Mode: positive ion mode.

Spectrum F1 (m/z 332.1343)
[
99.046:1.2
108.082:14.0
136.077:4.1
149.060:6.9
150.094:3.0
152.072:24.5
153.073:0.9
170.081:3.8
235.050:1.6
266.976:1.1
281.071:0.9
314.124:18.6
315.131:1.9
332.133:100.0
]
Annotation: Ion C14H22NO8+, likely [M+H]+ of C14H21NO8; structure open. Retention 22 s.
Assigned peaks: 332.133 precursor; 314.124 C14H20NO7+ (H2O lost); 170.081 C8H12NO3+ (C6H10O5 lost); 152.072 C8H10NO2+ (C6H12O6 lost); 149.060 C9H9O2+ (C5H13NO6 lost); 136.077 C8H10NO+ (C6H12O7 lost); 108.082 C7H10N+
Candidates for C14H21NO8 [M+H]+, with the chance of each: 30% Pyridoxine + O-Hex, Cc1ncc(COC2OC(CO)C(O)C(O)C2O)c(CO)c1O; 17% Cc1ncc(COCC2OC(O)C(O)C(O)C2O)c(CO)c1O; 53% not listed

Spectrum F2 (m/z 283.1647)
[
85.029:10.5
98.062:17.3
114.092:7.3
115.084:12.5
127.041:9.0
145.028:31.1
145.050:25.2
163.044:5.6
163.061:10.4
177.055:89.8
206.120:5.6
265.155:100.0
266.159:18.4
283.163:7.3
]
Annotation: Ion C14H23N2O4+, likely [M+H]+ of C14H22N2O4; structure open. Retention 40 s.
Assigned peaks: 283.163 precursor; 265.155 C14H21N2O3+ (H2O lost); 145.050 C6H9O4+ (C8H14N2 lost); 145.028 C9H5O2+ (C5H18N2O2 lost); 114.092 C6H12NO+ (C8H11NO3 lost); 85.029 C4H5O2+ (C10H18N2O2 lost)
Candidates for C14H22N2O4 [M+H]+, with the chance of each: 19% COc1cc(C(O)CC(=O)NCCCCN)ccc1O (in silico); 3% COC1=CC(O)(CCC(=O)NCCCCN)C=CC1=O (in silico); 78% not listed

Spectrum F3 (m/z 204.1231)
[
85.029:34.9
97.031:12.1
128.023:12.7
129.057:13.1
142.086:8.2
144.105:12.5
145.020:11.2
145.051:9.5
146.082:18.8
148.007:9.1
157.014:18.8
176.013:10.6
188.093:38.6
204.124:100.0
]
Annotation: Tentative composition C9H18NO4+. Retention 21 s.

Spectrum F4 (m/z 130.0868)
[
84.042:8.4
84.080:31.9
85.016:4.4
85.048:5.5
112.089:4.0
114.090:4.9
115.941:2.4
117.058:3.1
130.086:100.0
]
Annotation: Ion C6H12NO2+, likely [M+H]+ of C6H11NO2; structure open. This scan alone may not settle the call. Retention 21 s.
Assigned peaks: 130.086 precursor; 84.080 C5H10N+ (CH2O2 lost)
Candidates for C6H11NO2 [M+H]+, with the chance of each: 15% Pipecolic acid, O=C(O)C1CCCCN1; 5% N-Methyl-L-proline, CN1CCCC1C(=O)O; 4% cycloleucine, NC1(C(=O)O)CCCC1; 76% not listed

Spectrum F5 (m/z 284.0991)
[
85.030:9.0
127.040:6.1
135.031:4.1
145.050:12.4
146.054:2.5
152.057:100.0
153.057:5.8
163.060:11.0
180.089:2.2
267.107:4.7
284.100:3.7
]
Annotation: Tentatively Guanosine, Nc1nc2c(ncn2C2OC(CO)C(O)C2O)c(=O)[nH]1 or a related isomer (C10H13N5O5, [M+H]+). Class: Purine nucleosides. Retention 32 s.
Assigned peaks: 284.100 precursor; 163.060 C6H11O5+ (C4H3N5 lost); 152.057 C5H6N5O+ (C5H8O4 lost); 135.031 C5H3N4O+ (C5H11NO4 lost); 127.040 C6H7O3+ (C4H7N5O2 lost); 85.030 C4H5O2+ (C6H9N5O3 lost)
Candidates for C10H13N5O5 [M+H]+, with the chance of each: 5% Crotonoside, Nc1nc(O)nc2c1ncn2C1OC(CO)C(O)C1O; 5% Guanosine, Nc1nc2c(ncn2C2OC(CO)C(O)C2O)c(=O)[nH]1; 90% not listed

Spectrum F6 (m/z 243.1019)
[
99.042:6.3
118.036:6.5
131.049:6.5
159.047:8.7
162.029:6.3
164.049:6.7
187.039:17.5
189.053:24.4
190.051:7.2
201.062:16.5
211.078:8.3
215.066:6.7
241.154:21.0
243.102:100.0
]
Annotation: Neutral losses: C4H8 to 187.039. Retention 33 s.

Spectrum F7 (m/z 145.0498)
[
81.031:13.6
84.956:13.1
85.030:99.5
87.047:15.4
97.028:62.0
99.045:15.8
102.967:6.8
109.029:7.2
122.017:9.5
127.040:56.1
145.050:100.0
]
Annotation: Ion formula C6H9O4+; adduct and structure open. This scan alone may not settle the call. Retention 36 s.

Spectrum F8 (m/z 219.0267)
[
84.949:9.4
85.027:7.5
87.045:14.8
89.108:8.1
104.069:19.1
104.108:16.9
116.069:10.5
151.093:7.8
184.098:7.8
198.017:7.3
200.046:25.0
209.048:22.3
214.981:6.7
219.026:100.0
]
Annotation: No confident match or formula. Retention 16 s.

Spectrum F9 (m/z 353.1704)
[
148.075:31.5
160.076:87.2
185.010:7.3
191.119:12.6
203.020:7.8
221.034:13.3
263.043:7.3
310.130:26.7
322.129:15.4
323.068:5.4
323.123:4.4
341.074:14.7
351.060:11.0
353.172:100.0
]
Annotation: Tentatively CNCCc1c[nH]c2ccc(OC3OC(CO)C(O)C(O)C3O)cc12 or a related isomer (C17H24N2O6, [M+H]+). Retention 38 s.
Assigned peaks: 353.172 precursor; 323.123 C15H19N2O6+ (C2H6 lost); 322.129 C16H20NO6+ (CH5N lost); 310.130 C15H20NO6+ (C2H5N lost); 191.119 C11H15N2O+ (C6H10O5 lost); 160.076 C10H10NO+ (C7H15NO5 lost); 148.075 C9H10NO+
Candidates for C17H24N2O6 [M+H]+, with the chance of each: 58% CNCCc1c[nH]c2ccc(OC3OC(CO)C(O)C(O)C3O)cc12; 3% CNCCc1c[nH]c2cc(OC3OC(CO)C(O)C(O)C3O)ccc12 (in silico); 39% not listed

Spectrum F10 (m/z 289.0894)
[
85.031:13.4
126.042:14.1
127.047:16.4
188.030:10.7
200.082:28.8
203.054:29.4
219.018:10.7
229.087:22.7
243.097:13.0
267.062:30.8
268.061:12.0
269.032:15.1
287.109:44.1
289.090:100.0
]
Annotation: Ion formula C10H18NaO8+; adduct and structure open. This scan alone may not settle the call. Much of the strong signal is not assigned to this ion. Retention 40 s.

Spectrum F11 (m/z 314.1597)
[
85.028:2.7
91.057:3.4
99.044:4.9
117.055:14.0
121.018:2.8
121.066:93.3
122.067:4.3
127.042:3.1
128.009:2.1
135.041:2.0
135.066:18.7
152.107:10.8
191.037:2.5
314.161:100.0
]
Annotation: Tentative composition C15H24NO6+. Retention 25 s.
Assigned peaks: 314.161 precursor; 152.107 C9H14NO+ (C6H10O5 lost); 135.066 C5H11O4+ (C10H13NO2 lost); 121.066 C8H9O+ (C7H15NO5 lost); 117.055 C5H9O3+ (C10H15NO3 lost); 99.044 C5H7O2+
Candidates for C15H23NO6 [M+H]+, with the chance of each: 15% CNCCc1ccc(OC2OC(CO)C(O)C(O)C2O)cc1 (in silico); 85% not listed

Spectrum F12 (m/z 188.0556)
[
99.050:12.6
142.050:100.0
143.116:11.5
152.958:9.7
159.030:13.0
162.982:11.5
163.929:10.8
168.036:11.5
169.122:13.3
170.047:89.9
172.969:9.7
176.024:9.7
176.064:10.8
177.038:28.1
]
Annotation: Ion C7H10NO5+, likely [M+H]+ of C7H9NO5; structure open. Retention 26 s.

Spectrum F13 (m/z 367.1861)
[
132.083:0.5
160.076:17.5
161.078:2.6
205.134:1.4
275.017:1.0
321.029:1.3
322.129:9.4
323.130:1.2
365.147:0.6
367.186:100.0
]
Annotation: Tentatively CN(C)CCc1c[nH]c2ccc(OC3OC(CO)C(O)C(O)C3O)cc12 or a related isomer (C18H26N2O6, [M+H]+). Retention 39 s.
Assigned peaks: 367.186 precursor; 322.129 C16H20NO6+ (C2H7N lost); 205.134 C12H17N2O+ (C6H10O5 lost); 160.076 C10H10NO+
Candidates for C18H26N2O6 [M+H]+, with the chance of each: 54% CN(C)CCc1c[nH]c2ccc(OC3OC(CO)C(O)C(O)C3O)cc12; 18% CN(C)CCc1c[nH]c2cc(OC3OC(CO)C(O)C(O)C3O)ccc12; 28% not listed

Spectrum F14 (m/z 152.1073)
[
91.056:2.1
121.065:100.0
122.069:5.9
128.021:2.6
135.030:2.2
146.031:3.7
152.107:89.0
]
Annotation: Ion formula C9H14NO+; adduct and structure open. This scan alone may not settle the call. Retention 32 s.
Assigned peaks: 152.107 precursor; 121.065 C8H9O+ (CH5N lost)

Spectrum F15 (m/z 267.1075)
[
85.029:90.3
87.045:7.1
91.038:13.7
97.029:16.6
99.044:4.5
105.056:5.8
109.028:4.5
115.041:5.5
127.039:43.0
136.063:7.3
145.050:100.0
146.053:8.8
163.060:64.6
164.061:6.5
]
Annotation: Tentative composition C10H19O8+. Retention 36 s.
Assigned peaks: 163.060 C6H11O5+ (C4H8O3 lost); 145.050 C6H9O4+ (C4H10O4 lost); 127.039 C6H7O3+ (C4H12O5 lost); 115.041 C5H7O3+ (C5H12O5 lost); 109.028 C6H5O2+ (C4H14O6 lost); 105.056 C4H9O3+ (C6H10O5 lost); 99.044 C5H7O2+ (C5H12O6 lost); 97.029 C5H5O2+ (C5H14O6 lost); 91.038 C3H7O3+ (C7H12O5 lost); 87.045 C4H7O2+ (C6H12O6 lost); 85.029 C4H5O2+ (C6H14O6 lost)

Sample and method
Species: Citrus sinensis
Acquired on: maXis 4G
Preparation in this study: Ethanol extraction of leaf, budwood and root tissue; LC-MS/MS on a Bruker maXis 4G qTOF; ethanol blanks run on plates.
Material: Budwood
Extract: ethanol
Genotype: rootstock Swingle
Strain: Valencia scion
Disease rating: 5
Setting: orchard grove
Title: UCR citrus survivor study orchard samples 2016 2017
